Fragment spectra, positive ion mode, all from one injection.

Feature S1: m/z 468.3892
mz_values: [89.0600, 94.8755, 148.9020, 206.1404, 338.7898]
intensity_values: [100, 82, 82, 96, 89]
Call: Best ion formula, uncertain: C24H54NO7+. A better scan would help confirm this. Much of the strong signal is not assigned to this ion. RT = 18.8 min Collision energy 50.

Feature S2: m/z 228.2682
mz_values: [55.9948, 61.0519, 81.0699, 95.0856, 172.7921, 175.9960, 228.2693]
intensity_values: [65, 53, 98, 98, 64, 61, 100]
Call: Best ion formula, uncertain: C15H34N+. The spectrum may be mixed. RT = 18.7 min Collision energy 50.

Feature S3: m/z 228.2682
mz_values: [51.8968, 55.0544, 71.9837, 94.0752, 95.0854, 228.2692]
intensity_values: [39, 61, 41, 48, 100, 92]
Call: Best ion formula, uncertain: C15H34N+. The spectrum may be mixed. RT = 18.9 min Collision energy 50.

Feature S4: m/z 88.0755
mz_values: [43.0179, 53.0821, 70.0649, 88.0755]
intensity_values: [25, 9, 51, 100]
ann: ["C2H3O+ (C2H7N lost)", null, "C4H8N+ (H2O lost)", "C4H10NO+ (precursor)"]
Call: Likely formula C4H9NO ([M+H]+, ion C4H10NO+). Estimated probability 0.81. RT = 18.8 min Collision energy 50.
Candidates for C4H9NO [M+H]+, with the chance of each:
- 3-aminobut-3-en-2-ol, C=C(N)C(C)O: 0.15
- 2-(1-Aziridinyl)ethanol, OCCN1CC1: 0.05
- (1-methylaziridin-2-yl)methanol, CN1CC1CO: 0.04
- none of these: 0.76

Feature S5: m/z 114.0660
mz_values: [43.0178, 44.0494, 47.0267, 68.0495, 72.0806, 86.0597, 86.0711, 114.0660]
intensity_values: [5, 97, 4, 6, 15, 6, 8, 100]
ann: ["C2H3O+ (C2H5N3 lost)", "C2H6N+ (C2H2N2O lost)", null, null, null, null, "C3H8N3+ (CO lost)", "C4H8N3O+ (precursor)"]
Call: [M+H]+ of C4H7N3O, probably Creatinine, CN1CC(=O)NC1=N. Likely class: Carboxylic acids and derivatives. Estimated probability 0.87. RT = 18.8 min Collision energy 50.
Candidates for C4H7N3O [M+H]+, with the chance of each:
- Creatinine, CN1CC(=O)NC1=N: 0.87
- none of these: 0.13

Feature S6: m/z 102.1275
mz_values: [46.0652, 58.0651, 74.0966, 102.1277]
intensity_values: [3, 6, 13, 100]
ann: ["C2H8N+ (C4H8 lost)", "C3H8N+ (C3H8 lost)", "C4H12N+ (C2H4 lost)", "C6H16N+ (precursor)"]
Call: [M+H]+ of C6H15N, probably Triethylamine, CCN(CC)CC. Likely class: Organonitrogen compounds. Estimated probability 0.71. RT = 18.8 min Collision energy 50.
Candidates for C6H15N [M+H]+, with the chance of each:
- Triethylamine, CCN(CC)CC: 0.71
- none of these: 0.29

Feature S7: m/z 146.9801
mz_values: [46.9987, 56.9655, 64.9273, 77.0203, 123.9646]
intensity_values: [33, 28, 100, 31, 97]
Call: Reads as inorganic or metal-containing ion. Estimated probability 0.65. RT = 18.7 min Collision energy 50.

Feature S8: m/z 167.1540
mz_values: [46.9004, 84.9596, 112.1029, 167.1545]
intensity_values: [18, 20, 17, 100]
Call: Best ion formula, uncertain: C10H19N2+. RT = 18.8 min Collision energy 50.

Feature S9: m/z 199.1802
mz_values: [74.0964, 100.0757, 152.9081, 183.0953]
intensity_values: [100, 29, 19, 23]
ann: ["C4H12N+", "C5H10NO+ (C6H13N lost)", null, null]
Call: Likely formula C11H22N2O ([M+H]+, ion C11H23N2O+). Likely class: Organic carbonic acids and derivatives. Estimated probability 0.81. RT = 18.7 min Collision energy 50.
Candidates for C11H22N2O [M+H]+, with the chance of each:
- 3-cyclohexyl-1,1-diethylurea, CCN(CC)C(=O)NC1CCCCC1: 0.28
- none of these: 0.72

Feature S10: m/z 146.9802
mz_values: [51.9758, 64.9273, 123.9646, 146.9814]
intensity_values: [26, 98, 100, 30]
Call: Reads as inorganic or metal-containing ion. A better scan would help confirm this. Estimated probability 0.78. RT = 18.8 min Collision energy 50.

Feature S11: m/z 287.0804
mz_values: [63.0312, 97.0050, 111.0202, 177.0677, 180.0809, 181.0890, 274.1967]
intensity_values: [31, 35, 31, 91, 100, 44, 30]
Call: Best ion formula, uncertain: C9H21O6P2+. A better scan would help confirm this. RT = 18.7 min Collision energy 50.

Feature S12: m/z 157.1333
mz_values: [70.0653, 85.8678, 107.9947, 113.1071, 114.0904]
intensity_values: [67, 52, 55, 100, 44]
ann: ["C4H8N+ (C4H9NO lost)", null, null, "C6H13N2+ (C2H4O lost)", "C6H12NO+ (C2H5N lost)"]
Call: Likely formula C8H16N2O ([M+H]+, ion C8H17N2O+). Estimated probability 0.79. RT = 18.8 min Collision energy 50.

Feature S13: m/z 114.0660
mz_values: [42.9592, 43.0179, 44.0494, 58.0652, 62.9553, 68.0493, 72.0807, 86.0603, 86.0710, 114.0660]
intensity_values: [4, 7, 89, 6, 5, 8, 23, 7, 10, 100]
ann: [null, "C2H3O+ (C2H5N3 lost)", "C2H6N+ (C2H2N2O lost)", "C3H8N+ (CN2O lost)", null, null, null, null, "C3H8N3+ (CO lost)", "C4H8N3O+ (precursor)"]
Call: [M+H]+ of C4H7N3O, probably Creatinine, CN1CC(=O)NC1=N. Likely class: Carboxylic acids and derivatives. Estimated probability 0.87. RT = 18.8 min Collision energy 50.
Candidates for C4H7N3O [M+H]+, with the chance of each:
- Creatinine, CN1CC(=O)NC1=N: 0.87
- none of these: 0.13

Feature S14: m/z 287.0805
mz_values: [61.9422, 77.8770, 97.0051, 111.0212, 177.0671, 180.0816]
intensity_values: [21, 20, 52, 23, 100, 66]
ann: [null, null, "CH6O3P+", "C2H8O3P+", "C7H14O3P+", null]
Call: Tentatively CCC1(COP(C)(=O)OC)COP(C)(=O)OC1 (C9H20O6P2, [M+H]+). A better scan would help confirm this. Estimated probability 0.66. RT = 18.8 min Collision energy 50.
Candidates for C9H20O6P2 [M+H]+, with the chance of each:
- CCC1(COP(C)(=O)OC)COP(C)(=O)OC1: 0.66
- none of these: 0.34

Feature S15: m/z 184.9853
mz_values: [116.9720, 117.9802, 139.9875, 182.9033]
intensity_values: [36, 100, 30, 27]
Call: Reads as inorganic or metal-containing ion. Estimated probability 0.65. RT = 18.8 min Collision energy 50.

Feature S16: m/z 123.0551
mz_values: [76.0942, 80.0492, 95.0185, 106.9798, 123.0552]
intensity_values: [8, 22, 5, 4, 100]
ann: [null, "C5H6N+ (HNCO lost)", null, null, "C6H7N2O+ (precursor)"]
Call: Likely formula C6H6N2O ([M+H]+, ion C6H7N2O+). Estimated probability 0.85. RT = 18.8 min Collision energy 50.
Candidates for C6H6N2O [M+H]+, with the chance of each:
- Nicotinamide, NC(=O)c1cccnc1: 0.43
- Isonicotinamide, NC(=O)c1ccncc1: 0.08
- 4H-pyrrolo[1,2-e][1,2,5]oxadiazine, C1=NOc2cccn2C1: 0.06
- none of these: 0.43

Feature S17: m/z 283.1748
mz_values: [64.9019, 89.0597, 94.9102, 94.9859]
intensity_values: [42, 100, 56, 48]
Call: Best ion formula, uncertain: C12H27O7+. Much of the strong signal is not assigned to this ion. RT = 18.7 min Collision energy 50.

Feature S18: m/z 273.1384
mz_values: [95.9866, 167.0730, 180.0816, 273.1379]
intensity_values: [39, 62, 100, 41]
ann: [null, "C12H9N+•", "C13H10N+ (C6H7N lost)", "C19H17N2+ (precursor)"]
Call: The ion is C19H17N2+. A better scan would help confirm this. Estimated probability 0.97. RT = 18.8 min Collision energy 50.
Candidates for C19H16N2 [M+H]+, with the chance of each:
- 9-(2-pyridin-2-ylethyl)carbazole, c1ccc(CCn2c3ccccc3c3ccccc32)nc1: 0.07
- 9-(2-pyridin-4-ylethyl)carbazole, c1ccc2c(c1)c1ccccc1n2CCc1ccncc1: 0.05
- none of these: 0.88

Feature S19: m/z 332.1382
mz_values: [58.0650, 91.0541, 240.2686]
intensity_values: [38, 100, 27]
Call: Candidate ion formulas, none certain: C11H28NO6P2+ 0.12. Small ions: 91.0541 C7H7+, 58.0650 C3H8N+. The spectrum may be mixed. RT = 18.9 min Collision energy 50.

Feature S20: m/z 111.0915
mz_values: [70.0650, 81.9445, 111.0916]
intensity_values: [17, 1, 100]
ann: ["C4H8N+ (C2H3N lost)", null, "C6H11N2+ (precursor)"]
Call: The ion is C6H11N2+. A better scan would help confirm this. Estimated probability 0.97. RT = 18.8 min Collision energy 50.

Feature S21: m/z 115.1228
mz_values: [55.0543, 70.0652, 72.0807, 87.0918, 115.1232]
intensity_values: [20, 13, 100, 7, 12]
ann: ["C4H7+ (C2H8N2 lost)", "C4H8N+ (C2H7N lost)", "C4H10N+ (C2H5N lost)", "C4H11N2+ (C2H4 lost)", "C6H15N2+ (precursor)"]
Call: Likely formula C6H14N2 ([M+H]+, ion C6H15N2+). Estimated probability 0.74. RT = 18.9 min Collision energy 50.
Candidates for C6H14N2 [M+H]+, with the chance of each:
- 2,4,5-trimethylimidazolidine, CC1NC(C)C(C)N1: 0.05
- 2-methyl-1,3-diazepane, CC1NCCCCN1: 0.04
- N'-ethenylbutane-1,4-diamine, C=CNCCCCN: 0.04
- 2-(aziridin-1-yl)-2-methylpropan-1-amine, CC(C)(CN)N1CC1: 0.03
- none of these: 0.84

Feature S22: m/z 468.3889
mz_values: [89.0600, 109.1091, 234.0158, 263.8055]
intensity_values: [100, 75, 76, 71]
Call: Best ion formula, uncertain: C24H54NO7+. A better scan would help confirm this. RT = 18.7 min Collision energy 50.

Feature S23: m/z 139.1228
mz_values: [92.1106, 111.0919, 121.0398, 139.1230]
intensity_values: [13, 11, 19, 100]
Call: The ion is C8H15N2+. A better scan would help confirm this. RT = 18.8 min Collision energy 50.

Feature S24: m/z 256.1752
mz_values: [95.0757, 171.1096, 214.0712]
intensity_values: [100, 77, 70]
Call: The ion is C10H26NO6+. Another ion of the same compound would help confirm this. RT = 18.8 min Collision energy 50.

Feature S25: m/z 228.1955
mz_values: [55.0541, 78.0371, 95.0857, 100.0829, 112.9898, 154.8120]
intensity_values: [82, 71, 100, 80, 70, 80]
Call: The ion is C13H26NO2+. RT = 18.8 min Collision energy 50.

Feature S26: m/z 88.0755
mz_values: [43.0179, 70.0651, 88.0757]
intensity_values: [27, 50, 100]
ann: ["C2H3O+ (C2H7N lost)", "C4H8N+ (H2O lost)", "C4H10NO+ (precursor)"]
Call: Likely formula C4H9NO ([M+H]+, ion C4H10NO+). Estimated probability 0.88. RT = 18.8 min Collision energy 50.
Candidates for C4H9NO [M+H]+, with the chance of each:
- Dimethylacetamide, CC(=O)N(C)C: 0.12
- 3-aminobutan-2-one, CC(=O)C(C)N: 0.07
- pyrrolidin-3-ol, OC1CCNC1: 0.04
- 2-(1-Aziridinyl)ethanol, OCCN1CC1: 0.03
- none of these: 0.74

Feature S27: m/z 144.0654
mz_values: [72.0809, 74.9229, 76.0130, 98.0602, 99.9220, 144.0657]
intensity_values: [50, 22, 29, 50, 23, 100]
ann: ["C4H10N+ (C2O3 lost)", null, null, "C5H8NO+ (CH2O2 lost)", null, "C6H10NO3+ (precursor)"]
Call: Likely formula C6H9NO3 ([M+H]+, ion C6H10NO3+). Likely class: Carboxylic acids and derivatives. Estimated probability 0.81. RT = 18.8 min Collision energy 50.
Candidates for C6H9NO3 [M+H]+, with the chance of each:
- Trimethadione, CN1C(=O)OC(C)(C)C1=O: 0.35
- none of these: 0.65

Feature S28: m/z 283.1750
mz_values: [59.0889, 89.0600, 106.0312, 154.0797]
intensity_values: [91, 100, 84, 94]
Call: Best ion formula, uncertain: C12H27O7+. A better scan would help confirm this. Much of the strong signal is not assigned to this ion. RT = 18.8 min Collision energy 50.

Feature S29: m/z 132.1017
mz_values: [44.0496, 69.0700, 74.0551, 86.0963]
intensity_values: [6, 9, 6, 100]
ann: ["C2H6N+ (C4H8O2 lost)", "C5H9+ (CH5NO2 lost)", null, "C5H12N+ (CH2O2 lost)"]
Call: Likely Leucine, CC(C)CC(N)C(=O)O or a close isomer (C6H13NO2, [M+H]+). Likely class: Carboxylic acids and derivatives. Estimated probability 0.82. RT = 18.8 min Collision energy 50.
Candidates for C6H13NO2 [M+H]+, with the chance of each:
- Leucine, CC(C)CC(N)C(=O)O: 0.82
- none of these: 0.18

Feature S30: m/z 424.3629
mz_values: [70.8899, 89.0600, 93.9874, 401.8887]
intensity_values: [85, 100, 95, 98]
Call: Best ion formula, uncertain: C22H50NO6+. A better scan would help confirm this. Much of the strong signal is not assigned to this ion. RT = 18.8 min Collision energy 50.

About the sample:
Organism or sample type: Homo sapiens (uninfected)
Acquired on: Thermo Orbitrap Exploris 240
Health: uninfected
Material: red blood cells
Time: 12 h
Dose: 41 µM
Sample: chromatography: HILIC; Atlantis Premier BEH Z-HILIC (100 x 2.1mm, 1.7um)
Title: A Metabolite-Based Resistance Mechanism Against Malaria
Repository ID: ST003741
